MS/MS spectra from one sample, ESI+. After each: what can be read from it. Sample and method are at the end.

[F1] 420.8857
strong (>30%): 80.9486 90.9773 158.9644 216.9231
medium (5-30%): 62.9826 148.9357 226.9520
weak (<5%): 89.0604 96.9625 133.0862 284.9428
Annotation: Likely inorganic or metal-containing ion. (p = 0.80). tR 32.7 min. CE 27.5.

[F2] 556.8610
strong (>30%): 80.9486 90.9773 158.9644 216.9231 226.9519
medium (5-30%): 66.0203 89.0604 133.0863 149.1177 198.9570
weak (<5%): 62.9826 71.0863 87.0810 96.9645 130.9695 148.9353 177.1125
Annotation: Likely inorganic or metal-containing ion. (p = 0.80). tR 32.5 min. CE 27.5.

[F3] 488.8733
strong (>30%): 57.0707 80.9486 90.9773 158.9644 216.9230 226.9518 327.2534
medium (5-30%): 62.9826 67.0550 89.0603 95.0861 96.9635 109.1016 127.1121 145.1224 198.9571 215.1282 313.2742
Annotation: Likely inorganic or metal-containing ion. (p = 0.80). tR 32.7 min. CE 27.5.

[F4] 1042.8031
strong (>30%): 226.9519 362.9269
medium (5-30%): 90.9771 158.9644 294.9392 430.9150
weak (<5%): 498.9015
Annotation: Probably not a sample metabolite as such: salt cluster ion, C15H11O26F6Na14+. (p = 0.90). tR 32.8 min. CE 27.5.

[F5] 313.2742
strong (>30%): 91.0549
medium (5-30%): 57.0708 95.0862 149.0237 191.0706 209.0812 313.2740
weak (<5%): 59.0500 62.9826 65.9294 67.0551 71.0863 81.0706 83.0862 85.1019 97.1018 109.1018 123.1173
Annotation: A weak lead: MG 16:0, C19H38O4, [M+H-H2O]+. (p = 0.56) The spectrum may be mixed. tR 32.5 min. CE 27.5.
Peak assignments: m/z 313.2740 C19H37O3+ precursor | m/z 95.0862 C7H11+ | m/z 91.0549 C7H7+ | m/z 81.0706 C6H9+ | m/z 71.0863 C5H11+ | m/z 57.0708 C4H9+

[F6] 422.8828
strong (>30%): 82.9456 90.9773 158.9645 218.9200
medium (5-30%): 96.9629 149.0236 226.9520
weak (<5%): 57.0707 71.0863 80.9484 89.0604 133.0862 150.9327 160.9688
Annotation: Likely inorganic or metal-containing ion. (p = 0.80). tR 32.5 min. CE 27.5.

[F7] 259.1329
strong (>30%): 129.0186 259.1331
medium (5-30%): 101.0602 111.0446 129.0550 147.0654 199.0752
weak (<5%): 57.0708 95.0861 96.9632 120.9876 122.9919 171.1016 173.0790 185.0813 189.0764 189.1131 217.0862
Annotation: Probably not a sample metabolite as such: magnesium adduct ion, MgC10H23N2O2S+. (p = 0.69). tR 32.6 min. CE 27.5.

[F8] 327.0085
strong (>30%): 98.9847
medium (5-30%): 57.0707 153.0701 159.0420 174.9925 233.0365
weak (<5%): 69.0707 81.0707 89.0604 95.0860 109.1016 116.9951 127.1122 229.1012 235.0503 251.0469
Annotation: Best ion formula, uncertain: C9H19Cl3O4P+. The spectrum may be mixed. tR 32.6 min. CE 27.5.

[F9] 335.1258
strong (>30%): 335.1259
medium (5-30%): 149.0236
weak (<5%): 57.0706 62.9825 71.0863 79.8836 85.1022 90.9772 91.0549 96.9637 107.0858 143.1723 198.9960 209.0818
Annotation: [M+Na]+ of C19H20O4; a weak lead is Benzyl butyl phthalate, CCCCOC(=O)c1ccccc1C(=O)OCc1ccccc1 or something close to it. (p = 0.67). tR 32.6 min. CE 27.5.
Chance of each structure for C19H20O4 [M+Na]+: Benzyl butyl phthalate, CCCCOC(=O)c1ccccc1C(=O)OCc1ccccc1 0.67 | other 0.33
Peak assignments: m/z 335.1259 C19H20NaO4+ precursor | m/z 209.0818 C11H13O4+ | m/z 149.0236 C8H5O3+ | m/z 107.0858 C8H11+ | m/z 91.0549 C7H7+ | m/z 85.1022 C6H13+ | m/z 71.0863 C5H11+ | m/z 57.0706 C4H9+

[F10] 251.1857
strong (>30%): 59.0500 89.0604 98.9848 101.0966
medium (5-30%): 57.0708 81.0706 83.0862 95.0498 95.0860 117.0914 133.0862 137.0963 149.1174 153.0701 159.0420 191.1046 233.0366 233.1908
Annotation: Ion C12H27O5+, likely [M+H]+ of C12H26O5; structure open. (p = 0.96) The spectrum may be mixed. tR 32.6 min. CE 27.5.
Peak assignments: m/z 149.1174 C7H17O3+ | m/z 137.0963 C9H13O+ | m/z 133.0862 C6H13O3+ | m/z 117.0914 C6H13O2+ | m/z 101.0966 C6H13O+ | m/z 95.0860 C7H11+ | m/z 95.0498 C6H7O+ | m/z 89.0604 C4H9O2+ | m/z 83.0862 C6H11+ | m/z 81.0706 C6H9+ | m/z 59.0500 C3H7O+ | m/z 57.0708 C4H9+

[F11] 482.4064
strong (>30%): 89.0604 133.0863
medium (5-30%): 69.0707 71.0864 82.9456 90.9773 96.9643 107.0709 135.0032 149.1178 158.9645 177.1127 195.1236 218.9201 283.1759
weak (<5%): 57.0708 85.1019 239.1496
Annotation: Ion C25H56NO7+, likely [M+NH4]+ of C25H52O7; structure open. (p = 0.87). tR 32.5 min. CE 27.5.
Chance of each structure for C25H52O7 [M+NH4]+: CCCCCCCCCCCCCOCCOCCOCCOCCOCCOCCO 0.24 | CCCCCCCCCCCC(C)OCCOCCOCCOCCOCCOCCO (in silico) 0.08 | other 0.68
Peak assignments: m/z 283.1759 C12H27O7+ | m/z 239.1496 C10H23O6+ | m/z 195.1236 C8H19O5+ | m/z 149.1178 C7H17O3+ | m/z 107.0709 C4H11O3+ | m/z 71.0864 C5H11+ | m/z 69.0707 C5H9+ | m/z 57.0708 C4H9+

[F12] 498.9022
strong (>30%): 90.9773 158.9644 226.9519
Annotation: Probably not a sample metabolite as such: salt cluster ion, C7H3O10F6Na6+. (p = 0.96). tR 32.5 min. CE 27.5.

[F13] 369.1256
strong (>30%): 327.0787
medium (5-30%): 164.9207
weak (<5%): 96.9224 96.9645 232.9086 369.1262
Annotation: Tentatively 2-Isopropylphenyl diphenyl phosphate, CC(C)c1ccccc1OP(=O)(Oc1ccccc1)Oc1ccccc1 (C21H21O4P, [M+H]+). (p = 0.56). tR 32.6 min. CE 27.5.
Chance of each structure for C21H21O4P [M+H]+: 2-Isopropylphenyl diphenyl phosphate, CC(C)c1ccccc1OP(=O)(Oc1ccccc1)Oc1ccccc1 0.56 | diphenyl (4-propan-2-ylphenyl) phosphate, CC(C)c1ccc(OP(=O)(Oc2ccccc2)Oc2ccccc2)cc1 0.16 | other 0.28
Peak assignments: m/z 369.1262 C21H22O4P+ precursor | m/z 327.0787 C18H16O4P+

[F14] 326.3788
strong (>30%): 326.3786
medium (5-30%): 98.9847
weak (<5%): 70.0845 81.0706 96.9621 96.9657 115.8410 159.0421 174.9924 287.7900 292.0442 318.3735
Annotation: Best ion formula, uncertain: C22H48N+. A better scan would help confirm this. tR 32.8 min. CE 27.5.

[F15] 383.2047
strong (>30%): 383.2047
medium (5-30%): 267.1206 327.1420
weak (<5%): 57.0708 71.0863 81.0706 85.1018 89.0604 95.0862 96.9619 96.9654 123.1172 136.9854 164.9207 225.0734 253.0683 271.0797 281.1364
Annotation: Likely Tributyl citrate, CCCCOC(=O)CC(O)(CC(=O)OCCCC)C(=O)OCCCC (C18H32O7, [M+Na]+). Class: Carboxylic acids and derivatives. (p = 0.86). tR 32.7 min. CE 27.5.
Chance of each structure for C18H32O7 [M+Na]+: Tributyl citrate, CCCCOC(=O)CC(O)(CC(=O)OCCCC)C(=O)OCCCC 0.86 | tris(2-methylpropyl) 2-hydroxypropane-1,2,3-tricarboxylate, CC(C)COC(=O)CC(O)(CC(=O)OCC(C)C)C(=O)OCC(C)C 0.06 | other 0.08
Peak assignments: m/z 383.2047 C18H32NaO7+ precursor | m/z 327.1420 C14H24NaO7+ | m/z 281.1364 C13H22NaO5+ | m/z 271.0797 C10H16NaO7+ | m/z 267.1206 C12H20NaO5+ | m/z 253.0683 C10H14NaO6+ | m/z 225.0734 C9H14NaO5+ | m/z 136.9854 C4H2NaO4+ | m/z 123.1172 C9H15+ | m/z 95.0862 C7H11+ | m/z 89.0604 C4H9O2+ | m/z 85.1018 C6H13+ | m/z 81.0706 C6H9+ | m/z 71.0863 C5H11+ | m/z 57.0708 C4H9+ (*CCCC)

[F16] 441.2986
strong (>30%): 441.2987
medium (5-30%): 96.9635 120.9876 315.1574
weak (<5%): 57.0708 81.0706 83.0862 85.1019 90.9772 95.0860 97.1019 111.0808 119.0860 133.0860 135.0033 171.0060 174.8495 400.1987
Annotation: [M+Na]+ of C26H42O4; a weak lead is Diisononyl phthalate, CC(C)CCCCCCOC(=O)c1ccccc1C(=O)OCCCCCCC(C)C or something close to it. (p = 0.63). tR 32.5 min. CE 27.5.
Chance of each structure for C26H42O4 [M+Na]+: Diisononyl phthalate, CC(C)CCCCCCOC(=O)c1ccccc1C(=O)OCCCCCCC(C)C 0.63 | other 0.37
Peak assignments: m/z 441.2987 C26H42NaO4+ precursor | m/z 315.1574 C17H24NaO4+ | m/z 119.0860 C9H11+ | m/z 111.0808 C7H11O+ | m/z 97.1019 C7H13+ | m/z 95.0860 C7H11+ | m/z 85.1019 C6H13+ | m/z 83.0862 C6H11+ | m/z 81.0706 C6H9+ | m/z 57.0708 C4H9+

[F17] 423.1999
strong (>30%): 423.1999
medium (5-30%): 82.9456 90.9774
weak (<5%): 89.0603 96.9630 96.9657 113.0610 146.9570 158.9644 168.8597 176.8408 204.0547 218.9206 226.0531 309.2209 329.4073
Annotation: The ion is C20H32NaO8+. Another ion of the same compound would help confirm this. tR 32.7 min. CE 27.5.

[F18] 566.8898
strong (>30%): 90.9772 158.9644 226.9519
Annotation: Likely inorganic or metal-containing ion. (p = 0.80). tR 32.5 min. CE 27.5.

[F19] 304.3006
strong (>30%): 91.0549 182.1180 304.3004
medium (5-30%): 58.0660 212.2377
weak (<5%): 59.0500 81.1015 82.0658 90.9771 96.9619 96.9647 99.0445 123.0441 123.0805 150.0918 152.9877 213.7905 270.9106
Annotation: Best ion formula, uncertain: C21H38N+. The call may need more than this one scan. (p = 0.84). tR 32.8 min. CE 27.5.
Peak assignments: m/z 304.3004 C21H38N+ precursor | m/z 212.2377 C14H30N+ | m/z 91.0549 C7H7+ | m/z 82.0658 C5H8N+ | m/z 58.0660 C3H8N+

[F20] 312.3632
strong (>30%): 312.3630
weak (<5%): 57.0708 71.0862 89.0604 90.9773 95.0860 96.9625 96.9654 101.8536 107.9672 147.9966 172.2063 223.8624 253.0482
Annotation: The ion is C21H46N+. tR 32.8 min. CE 27.5.

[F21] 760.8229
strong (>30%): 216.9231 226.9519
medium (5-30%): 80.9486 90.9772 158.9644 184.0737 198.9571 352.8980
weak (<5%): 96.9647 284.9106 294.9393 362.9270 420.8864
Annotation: Probably not a sample metabolite as such: salt cluster ion, C10H10O20ClNa12+. (p = 0.74). tR 32.7 min. CE 27.5.

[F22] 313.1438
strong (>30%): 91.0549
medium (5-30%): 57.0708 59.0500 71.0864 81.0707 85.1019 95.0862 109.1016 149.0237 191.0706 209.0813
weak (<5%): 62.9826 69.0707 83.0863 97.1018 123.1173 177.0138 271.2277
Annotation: Likely Benzyl butyl phthalate, CCCCOC(=O)c1ccccc1C(=O)OCc1ccccc1 or a close isomer (C19H20O4, [M+H]+). Class: Benzene and substituted derivatives. (p = 0.88) The spectrum may be mixed. tR 32.6 min. CE 27.5.
Chance of each structure for C19H20O4 [M+H]+: Benzyl butyl phthalate, CCCCOC(=O)c1ccccc1C(=O)OCc1ccccc1 0.88 | other 0.12
Peak assignments: m/z 209.0813 C11H13O4+ | m/z 191.0706 C11H11O3+ | m/z 149.0237 C8H5O3+ | m/z 109.1016 C8H13+ | m/z 95.0862 C7H11+ | m/z 91.0549 C7H7+ | m/z 85.1019 C6H13+ | m/z 83.0863 C6H11+ | m/z 81.0707 C6H9+ | m/z 71.0864 C5H11+ | m/z 59.0500 C3H7O+ | m/z 57.0708 C4H9+

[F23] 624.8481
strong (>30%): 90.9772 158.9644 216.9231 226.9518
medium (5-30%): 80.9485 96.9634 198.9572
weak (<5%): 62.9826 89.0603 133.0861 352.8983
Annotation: Likely inorganic or metal-containing ion. (p = 0.80). tR 32.6 min. CE 27.5.

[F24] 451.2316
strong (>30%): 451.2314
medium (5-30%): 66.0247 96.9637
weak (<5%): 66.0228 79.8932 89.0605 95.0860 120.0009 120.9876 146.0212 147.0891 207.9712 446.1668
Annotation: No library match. No formula scored well. Fragments with one fitting formula: 95.0860 C7H11+, 89.0605 C4H9O2+. tR 32.8 min. CE 27.5.

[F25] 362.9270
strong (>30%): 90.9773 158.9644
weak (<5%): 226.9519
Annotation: Probably not a sample metabolite as such: salt cluster ion, C5H5O10Na6+. (p = 0.94). tR 32.5 min. CE 27.5.

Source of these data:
Source: Homo sapiens
Instrument: Thermo Q Exactive Orbitrap
Run details: extract: acetonitrile phase (polar lipids); material: adipose tissue; clinical group: healthy; chromatography: Reversed phase; Thermo Accucore C18 (150 x 2.1mm,2.6um); sample source: Gluteal WAT; extraction phase: ACN
Title: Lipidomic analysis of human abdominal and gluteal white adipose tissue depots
